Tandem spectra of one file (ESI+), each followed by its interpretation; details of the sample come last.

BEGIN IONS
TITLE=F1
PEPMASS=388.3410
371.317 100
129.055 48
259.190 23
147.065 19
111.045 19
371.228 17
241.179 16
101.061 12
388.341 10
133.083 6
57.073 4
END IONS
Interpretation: Tentative composition C22H46NO4+. This ion alone may not settle the call. (p = 0.84). It comes off at 251 s.

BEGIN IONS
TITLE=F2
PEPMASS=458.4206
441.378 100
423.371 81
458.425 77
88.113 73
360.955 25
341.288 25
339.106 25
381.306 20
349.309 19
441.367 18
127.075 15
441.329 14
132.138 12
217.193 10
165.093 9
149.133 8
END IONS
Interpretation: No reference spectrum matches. No formula scored well. Fragments with one fitting formula: 149.133 C11H17+, 132.138 C7H18NO+, 88.113 C5H14N+. It comes off at 252 s.

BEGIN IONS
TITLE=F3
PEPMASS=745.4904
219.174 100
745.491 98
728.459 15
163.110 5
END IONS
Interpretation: [M+NH4]+ of C44H61N3O6; best candidate, uncertain: CC(C)(C)c1cc(Cn2c(=O)n(Cc3cc(C(C)(C)C)c(O)c(C(C)(C)C)c3)c(=O)n(Cc3cc(C(C)(C)C)c(O)c(C(C)(C)C)c3)c2=O)ccc1O. Likely class: Benzene and substituted derivatives. (p = 0.67). It comes off at 253 s.
Possible structures for C44H61N3O6 [M+NH4]+ (probability): CC(C)(C)c1cc(Cn2c(=O)n(Cc3cc(C(C)(C)C)c(O)c(C(C)(C)C)c3)c(=O)n(Cc3cc(C(C)(C)C)c(O)c(C(C)(C)C)c3)c2=O)ccc1O 0.67; other 0.33

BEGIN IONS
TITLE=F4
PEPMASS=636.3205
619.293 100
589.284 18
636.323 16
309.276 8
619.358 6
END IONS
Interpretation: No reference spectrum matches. Formula candidates: C27H51NNaO14+ (score 0.21, explains 81%). It comes off at 257 s.

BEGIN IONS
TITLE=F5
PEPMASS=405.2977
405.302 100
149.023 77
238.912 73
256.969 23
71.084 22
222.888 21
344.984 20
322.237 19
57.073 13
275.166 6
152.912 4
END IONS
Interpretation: Tentative composition C25H41O4+. A better scan would help confirm this. It comes off at 258 s.

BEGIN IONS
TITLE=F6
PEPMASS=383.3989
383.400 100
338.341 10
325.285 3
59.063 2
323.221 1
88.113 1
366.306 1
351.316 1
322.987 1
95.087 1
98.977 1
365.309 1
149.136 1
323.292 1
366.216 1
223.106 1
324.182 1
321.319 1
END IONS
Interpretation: Fragments: 338.341 C22H44NO+, 88.113 C5H14N+. Tentative composition C24H51N2O+. (p = 0.59). It comes off at 265 s.
Possible structures for C24H50N2O [M+H]+ (probability): N-[3-(dimethylamino)propyl]nonadecanamide, CCCCCCCCCCCCCCCCCCC(=O)NCCCN(C)C 0.23; N-[2-(dimethylamino)ethyl]icosanamide, CCCCCCCCCCCCCCCCCCCC(=O)NCCN(C)C 0.06; other 0.71

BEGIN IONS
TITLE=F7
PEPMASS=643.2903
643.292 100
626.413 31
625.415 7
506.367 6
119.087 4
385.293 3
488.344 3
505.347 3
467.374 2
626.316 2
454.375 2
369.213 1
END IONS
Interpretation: The ion is C33H50NaO7P2+. This ion alone may not settle the call. It comes off at 273 s.

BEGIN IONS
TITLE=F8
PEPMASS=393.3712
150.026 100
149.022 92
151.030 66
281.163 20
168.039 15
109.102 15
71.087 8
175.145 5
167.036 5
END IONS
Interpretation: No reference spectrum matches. No formula scored well. Fragments with one fitting formula: 109.102 C8H13+, 71.087 C5H11+. It comes off at 273 s.

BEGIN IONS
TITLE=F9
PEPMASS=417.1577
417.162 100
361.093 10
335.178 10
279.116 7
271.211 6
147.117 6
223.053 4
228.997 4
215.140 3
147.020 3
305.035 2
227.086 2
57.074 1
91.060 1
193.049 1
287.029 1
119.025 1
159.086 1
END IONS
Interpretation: Tentative composition C19H31O6P2+. A better scan would help confirm this. (p = 0.71). It comes off at 274 s.

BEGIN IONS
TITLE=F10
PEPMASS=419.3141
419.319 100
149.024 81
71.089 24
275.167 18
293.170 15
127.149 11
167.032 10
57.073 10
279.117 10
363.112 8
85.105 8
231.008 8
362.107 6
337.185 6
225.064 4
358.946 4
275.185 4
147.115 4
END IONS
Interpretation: The ion is C26H43O4+. A better scan would help confirm this. It comes off at 274 s.

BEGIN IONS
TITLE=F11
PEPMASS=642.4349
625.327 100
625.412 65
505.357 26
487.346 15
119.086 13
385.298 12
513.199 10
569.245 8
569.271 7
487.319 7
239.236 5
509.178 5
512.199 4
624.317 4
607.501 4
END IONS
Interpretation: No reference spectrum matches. No formula scored well. Mass differences fit NH3 to 625.412. Fragments with one fitting formula: 119.086 C9H11+. It comes off at 275 s.

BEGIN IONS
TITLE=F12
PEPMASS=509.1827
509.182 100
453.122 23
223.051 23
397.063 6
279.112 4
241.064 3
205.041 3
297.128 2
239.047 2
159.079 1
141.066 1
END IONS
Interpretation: Likely metal adduct ion. (p = 0.66). It comes off at 278 s.

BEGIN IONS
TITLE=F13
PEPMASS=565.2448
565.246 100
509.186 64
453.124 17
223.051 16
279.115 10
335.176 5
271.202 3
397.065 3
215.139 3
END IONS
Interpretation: Tentative composition C29H43O7P2+. (p = 0.58). It comes off at 279 s.

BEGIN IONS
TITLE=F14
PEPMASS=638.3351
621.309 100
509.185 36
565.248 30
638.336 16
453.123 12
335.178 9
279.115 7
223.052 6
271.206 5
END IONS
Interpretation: Tentative composition C33H54NO7P2+. (p = 0.59). It comes off at 284 s.
Possible structures for C33H50O7P2 [M+NH4]+ (probability): CC(C)(C)c1ccc(OP2OCC3(CO2)COP(=O)(Oc2ccc(C(C)(C)C)cc2C(C)(C)C)OC3)c(C(C)(C)C)c1 0.37; other 0.63

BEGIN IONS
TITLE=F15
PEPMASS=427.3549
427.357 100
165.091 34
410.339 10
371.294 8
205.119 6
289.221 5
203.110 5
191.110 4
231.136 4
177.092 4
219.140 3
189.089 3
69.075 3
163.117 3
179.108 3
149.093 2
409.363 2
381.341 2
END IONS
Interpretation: Tentative composition C29H47O2+. A better scan would help confirm this. (p = 0.61). It comes off at 291 s.
Possible structures for C29H46O2 [M+H]+ (probability): CC(C)=CCCC(C)=CCCC(C)CCCC1(C)CCc2c(C)c(O)c(C)c(C)c2O1 0.16; Cc1c(C)c2c(c(C)c1O)CCC(C)(CCCC(C)CC=CC(C)C=CCC(C)C)O2 0.07; other 0.77

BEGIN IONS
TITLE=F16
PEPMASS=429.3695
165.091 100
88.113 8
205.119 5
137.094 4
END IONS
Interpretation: Tentative composition C29H49O2+. May be an in-source fragment. (p = 0.73). It comes off at 292 s.

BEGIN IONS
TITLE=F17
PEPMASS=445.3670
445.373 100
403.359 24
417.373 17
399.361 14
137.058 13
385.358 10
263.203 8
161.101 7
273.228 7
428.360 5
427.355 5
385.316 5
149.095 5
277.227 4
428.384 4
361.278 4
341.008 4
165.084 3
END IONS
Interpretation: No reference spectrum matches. Formula candidates: C29H49O3+ (score 0.76, explains 29%). Assuming C29H49O3+: peaks explained: 417.373 C28H49O2+, 403.359 C27H47O2+, 399.361 C28H47O+. Mass differences fit CO to 417.373, C2H2O to 403.359, CH2O2 to 399.361. It comes off at 294 s.

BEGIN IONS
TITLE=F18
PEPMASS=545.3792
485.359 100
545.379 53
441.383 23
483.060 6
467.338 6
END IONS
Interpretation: Tentative composition C31H54NaO6+. A better scan would help confirm this. (p = 0.56). It comes off at 295 s.

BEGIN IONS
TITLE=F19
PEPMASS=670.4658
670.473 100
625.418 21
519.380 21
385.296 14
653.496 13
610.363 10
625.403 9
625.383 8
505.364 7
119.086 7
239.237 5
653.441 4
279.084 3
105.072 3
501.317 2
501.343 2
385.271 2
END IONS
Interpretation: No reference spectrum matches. Formula candidates: C35H64N3O9+ (score 0.22, explains 67%). Mass differences fit NH3 to 653.441. Fragments with one fitting formula: 119.086 C9H11+. It comes off at 297 s.

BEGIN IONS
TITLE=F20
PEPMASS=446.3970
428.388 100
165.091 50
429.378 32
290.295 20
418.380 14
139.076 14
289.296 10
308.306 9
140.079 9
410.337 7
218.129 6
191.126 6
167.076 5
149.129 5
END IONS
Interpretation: Tentative composition C29H52NO2+. A better scan would help confirm this. (p = 0.54). It comes off at 300 s.

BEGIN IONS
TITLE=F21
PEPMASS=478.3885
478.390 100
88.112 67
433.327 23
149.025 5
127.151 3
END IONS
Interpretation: Tentative composition C29H52NO4+. A better scan would help confirm this. (p = 0.79). It comes off at 300 s.

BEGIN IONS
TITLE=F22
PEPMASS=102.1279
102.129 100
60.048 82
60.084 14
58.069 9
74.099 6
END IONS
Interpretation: Tentative composition C6H16N+. It comes off at 301 s.

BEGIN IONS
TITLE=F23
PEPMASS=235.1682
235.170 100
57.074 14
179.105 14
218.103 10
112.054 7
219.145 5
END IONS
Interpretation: Tentative composition C15H23O2+. A better scan would help confirm this. It comes off at 302 s.

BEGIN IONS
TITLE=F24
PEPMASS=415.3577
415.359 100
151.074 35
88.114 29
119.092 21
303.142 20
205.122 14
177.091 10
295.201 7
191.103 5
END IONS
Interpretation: Tentative composition C28H47O2+. A better scan would help confirm this. It comes off at 302 s.

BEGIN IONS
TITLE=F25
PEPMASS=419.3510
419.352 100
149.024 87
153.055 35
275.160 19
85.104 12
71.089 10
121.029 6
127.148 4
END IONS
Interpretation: Tentative composition C27H47O3+. This spectrum alone may not be enough to confirm it. It comes off at 302 s.

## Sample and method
Run type: pooled QC
Method: positive ion mode
Study: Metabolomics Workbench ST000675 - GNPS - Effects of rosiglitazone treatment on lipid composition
